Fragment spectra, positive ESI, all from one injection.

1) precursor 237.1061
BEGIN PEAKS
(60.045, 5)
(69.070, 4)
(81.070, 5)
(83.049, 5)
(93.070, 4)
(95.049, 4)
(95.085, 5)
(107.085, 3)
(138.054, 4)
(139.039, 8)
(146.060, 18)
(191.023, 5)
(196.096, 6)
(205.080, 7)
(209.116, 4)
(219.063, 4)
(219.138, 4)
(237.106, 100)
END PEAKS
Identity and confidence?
Neutral losses: CH4O to 205.080. Fragments with one fitting formula: 107.085 C8H11+, 95.085 C7H11+, 95.049 C6H7O+, 93.070 C7H9+, 83.049 C5H7O+, 81.070 C6H9+, 69.070 C5H9+, 60.045 C2H6NO+. RT 0.4 min.

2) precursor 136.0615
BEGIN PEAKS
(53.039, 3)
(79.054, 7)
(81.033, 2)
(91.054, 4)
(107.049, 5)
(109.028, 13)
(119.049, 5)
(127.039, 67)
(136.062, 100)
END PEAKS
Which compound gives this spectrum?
Best ion formula, uncertain: C5H6N5+. RT 0.4 min.

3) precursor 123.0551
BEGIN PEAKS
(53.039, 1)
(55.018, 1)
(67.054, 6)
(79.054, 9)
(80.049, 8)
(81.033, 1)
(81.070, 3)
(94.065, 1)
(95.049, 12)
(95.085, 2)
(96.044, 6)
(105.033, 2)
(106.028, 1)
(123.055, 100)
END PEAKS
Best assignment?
Ion formula C6H7N2O+; adduct and structure open. RT 0.4 min.

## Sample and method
Source: Alternaria
Instrument: Q Exactive
Time: 3 weeks
Extract: ethyl acetate
Method: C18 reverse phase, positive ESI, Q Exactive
Material: fungal culture extract
Study: Chemical and Genetic Fungal Diversity
